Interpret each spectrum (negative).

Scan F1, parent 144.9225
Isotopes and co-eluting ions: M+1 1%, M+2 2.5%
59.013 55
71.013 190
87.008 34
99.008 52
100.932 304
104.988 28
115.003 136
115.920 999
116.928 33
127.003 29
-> Reads as inorganic or metal-containing ion. Retention 88 s. CE 30.

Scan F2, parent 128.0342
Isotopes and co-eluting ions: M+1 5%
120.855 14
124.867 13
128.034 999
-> Ion formula probably C5H6NO3-. A better scan would help confirm this. Retention 75 s. CE 30.

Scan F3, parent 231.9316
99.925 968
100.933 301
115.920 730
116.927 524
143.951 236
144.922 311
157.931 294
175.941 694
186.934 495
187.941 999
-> Reads as inorganic or metal-containing ion. Retention 58 s. CE 30.

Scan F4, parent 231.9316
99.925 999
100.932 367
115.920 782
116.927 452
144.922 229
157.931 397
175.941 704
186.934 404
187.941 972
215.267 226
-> Reads as inorganic or metal-containing ion. Retention 86 s. CE 30.

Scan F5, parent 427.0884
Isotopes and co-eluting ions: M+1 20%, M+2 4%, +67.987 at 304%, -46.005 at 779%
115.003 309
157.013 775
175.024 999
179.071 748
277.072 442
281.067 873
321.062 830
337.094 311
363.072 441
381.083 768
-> The ion is C18H19O12-. This ion alone may not settle the call. Retention 77 s. CE 30.

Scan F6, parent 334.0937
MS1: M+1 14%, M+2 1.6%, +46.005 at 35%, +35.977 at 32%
99.008 297 C4H3O3-
113.995 554 C4H2O4-•
156.045 342
170.060 306 C11H8NO-
186.055 304 C11H8NO2-
198.055 709 C12H8NO2-
214.052 350
241.074 999
243.054 453
274.072 883
-> Ion formula probably C16H16NO7-. Retention 73 s. CE 30.

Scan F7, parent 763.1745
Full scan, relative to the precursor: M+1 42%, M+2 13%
139.003 253
157.013 882 C6H5O5-
175.024 343 C6H7O6-
207.066 181 C11H11O4-
263.092 287 C14H15O5-
281.067 889
321.061 479
351.072 214 C9H19O14-
363.073 999 C10H19O14-
381.083 770 C10H21O15-
-> Ion formula probably C34H35O20-. Retention 81 s. CE 30.

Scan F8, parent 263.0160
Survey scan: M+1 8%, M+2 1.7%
61.987 999
72.992 350 C2HO3-
99.008 144 C4H3O3-
112.987 29
115.003 31
117.018 287 C4H5O4-
142.998 23
173.008 201 C6H5O6- (loss of CH2N2O3)
200.020 49
-> Ion formula probably C7H7N2O9-. Retention 82 s. CE 30.

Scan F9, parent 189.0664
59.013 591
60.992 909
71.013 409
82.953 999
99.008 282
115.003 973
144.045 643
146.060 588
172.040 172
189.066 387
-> The ion is C10H9N2O2-. A better scan would help confirm this. Some main peaks are unassigned, so the spectrum may be mixed. The spectrum may be mixed. Retention 93 s. CE 30.

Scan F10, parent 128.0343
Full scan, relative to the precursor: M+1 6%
50.004 20 C3N- (loss of C2H6O3)
70.913 16
82.028 17 C4H4NO- (loss of CH2O2)
128.034 999 C5H6NO3- (precursor)
-> The ion is C5H6NO3-. A better scan would help confirm this. Retention 79 s. CE 30.

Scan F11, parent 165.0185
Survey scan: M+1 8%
121.028 999 C7H5O2- (loss of CO2)
165.019 469 C8H5O4- (precursor)
-> Likely formula C8H6O4 ([M-H]-, ion C8H5O4-). A better scan would help confirm this. Retention 91 s. CE 30.

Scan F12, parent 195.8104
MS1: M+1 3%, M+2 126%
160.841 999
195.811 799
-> Reads as inorganic or metal-containing ion. Retention 72 s. CE 30.

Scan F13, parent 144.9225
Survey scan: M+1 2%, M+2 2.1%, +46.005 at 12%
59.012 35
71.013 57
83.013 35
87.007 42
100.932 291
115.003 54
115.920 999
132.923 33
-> Reads as inorganic or metal-containing ion. Retention 92 s. CE 30.

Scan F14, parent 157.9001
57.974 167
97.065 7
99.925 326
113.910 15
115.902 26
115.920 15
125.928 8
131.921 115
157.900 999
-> Reads as inorganic or metal-containing ion. Retention 67 s. CE 30.

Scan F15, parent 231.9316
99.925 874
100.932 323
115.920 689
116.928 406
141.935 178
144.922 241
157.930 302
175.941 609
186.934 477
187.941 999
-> Reads as inorganic or metal-containing ion. Retention 68 s. CE 30.

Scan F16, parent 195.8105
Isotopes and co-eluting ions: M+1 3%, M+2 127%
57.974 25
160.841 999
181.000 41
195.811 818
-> Reads as inorganic or metal-containing ion. Retention 68 s. CE 30.

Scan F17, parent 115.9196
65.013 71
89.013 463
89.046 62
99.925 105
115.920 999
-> Reads as inorganic or metal-containing ion. A better scan would help confirm this. Retention 62 s. CE 30.

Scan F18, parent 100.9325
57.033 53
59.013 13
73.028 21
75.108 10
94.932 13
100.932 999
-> No confident match or formula. Retention 76 s. CE 30.

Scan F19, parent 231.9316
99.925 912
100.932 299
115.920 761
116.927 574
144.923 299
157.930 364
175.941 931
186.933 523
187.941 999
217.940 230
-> Reads as inorganic or metal-containing ion. Retention 72 s. CE 30.

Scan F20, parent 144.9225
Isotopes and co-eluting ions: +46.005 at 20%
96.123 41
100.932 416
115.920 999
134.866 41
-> Reads as inorganic or metal-containing ion. A better scan would help confirm this. Retention 66 s. CE 30.

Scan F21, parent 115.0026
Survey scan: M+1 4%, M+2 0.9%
71.013 999 C3H3O2- (loss of CO2)
87.007 27
97.930 33
115.002 45 C4H3O4- (precursor)
-> Likely formula C4H4O4 ([M-H]-, ion C4H3O4-). Retention 90 s. CE 30.

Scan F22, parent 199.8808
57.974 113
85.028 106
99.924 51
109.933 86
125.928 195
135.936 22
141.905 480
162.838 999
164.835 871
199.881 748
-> Reads as inorganic or metal-containing ion. The spectrum may be mixed. Retention 68 s. CE 30.

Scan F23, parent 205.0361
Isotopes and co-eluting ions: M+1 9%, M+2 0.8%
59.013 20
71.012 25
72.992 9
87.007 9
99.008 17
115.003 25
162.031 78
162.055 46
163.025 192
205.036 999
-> No annotation. Retention 92 s. CE 30.

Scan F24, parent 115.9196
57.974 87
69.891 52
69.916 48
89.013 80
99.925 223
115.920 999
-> Reads as inorganic or metal-containing ion. Retention 67 s. CE 30.

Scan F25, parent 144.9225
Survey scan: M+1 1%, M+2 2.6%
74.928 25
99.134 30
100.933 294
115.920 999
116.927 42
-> Reads as inorganic or metal-containing ion. Retention 74 s. CE 30.

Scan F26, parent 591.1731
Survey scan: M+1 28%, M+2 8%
149.023 117 C8H5O3-
164.047 333 C9H8O3-•
179.071 89 C10H11O3-
190.027 285 C10H6O4-•
205.050 804 C11H9O4-
208.037 195 C10H8O5-•
223.061 999
247.061 38
352.081 81
367.104 304
-> The ion is C28H31O14-. Class: Cinnamic acids and derivatives. Retention 87 s. CE 30.

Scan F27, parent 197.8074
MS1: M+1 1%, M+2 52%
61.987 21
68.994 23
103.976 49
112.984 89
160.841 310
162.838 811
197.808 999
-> Reads as inorganic or metal-containing ion. A better scan would help confirm this. Retention 75 s. CE 30.

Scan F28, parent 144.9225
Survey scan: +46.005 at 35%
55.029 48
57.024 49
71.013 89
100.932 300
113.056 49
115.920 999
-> Reads as inorganic or metal-containing ion. Retention 85 s. CE 30.

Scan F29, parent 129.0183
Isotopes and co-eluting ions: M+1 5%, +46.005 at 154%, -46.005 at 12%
57.033 355 C3H5O- (loss of C2O3)
62.915 233
67.018 999 C4H3O- (loss of CH2O3)
129.018 525 C5H5O4- (precursor)
-> The ion is C5H5O4-. A better scan would help confirm this. Retention 89 s. CE 30.

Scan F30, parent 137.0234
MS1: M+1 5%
93.033 999 C6H5O- (loss of CO2)
137.024 316 C7H5O3- (precursor)
-> Likely formula C7H6O3 ([M-H]-, ion C7H5O3-). A better scan would help confirm this. Retention 90 s. CE 30.
Chance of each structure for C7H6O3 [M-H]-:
  0.23 Salicylic acid, O=C(O)c1ccccc1O
  0.12 4-Hydroxybenzoic acid, O=C(O)c1ccc(O)cc1
  0.07 O=C(O)C1=CC(=CO)C=C1
  0.07 3-hydroxybenzoic acid, O=C(O)c1cccc(O)c1
  0.51 not listed

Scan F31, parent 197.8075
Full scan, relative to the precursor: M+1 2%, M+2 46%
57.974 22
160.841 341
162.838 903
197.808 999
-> Reads as inorganic or metal-containing ion. A better scan would help confirm this. Retention 68 s. CE 30.

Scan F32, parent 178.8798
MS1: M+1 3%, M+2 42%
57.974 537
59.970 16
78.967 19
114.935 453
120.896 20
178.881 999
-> Reads as inorganic or metal-containing ion. Retention 67 s. CE 30.

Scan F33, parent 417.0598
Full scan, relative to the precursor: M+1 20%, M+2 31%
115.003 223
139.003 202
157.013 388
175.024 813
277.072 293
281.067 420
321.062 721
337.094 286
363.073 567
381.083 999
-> The ion is C17H18ClO10-. This ion alone may not settle the call. Retention 76 s. CE 30.

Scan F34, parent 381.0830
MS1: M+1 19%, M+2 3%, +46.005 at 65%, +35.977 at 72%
139.003 263
157.013 907 C6H5O5-
175.024 187 C6H7O6-
178.063 282 C10H10O3-•
192.042 252 C10H8O4-•
207.066 495 C11H11O4-
237.077 262
263.093 311
281.067 999
321.062 244
-> The ion is C17H17O10-. Retention 79 s. CE 30.

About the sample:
Species: Arabidopsis thaliana
Acquired on: Thermo Q Exactive HF hybrid Orbitrap
Method: HILIC amide, negative mode
Material: plant tissue
Title: Arabidopsis Nit1 knockout metabolomics
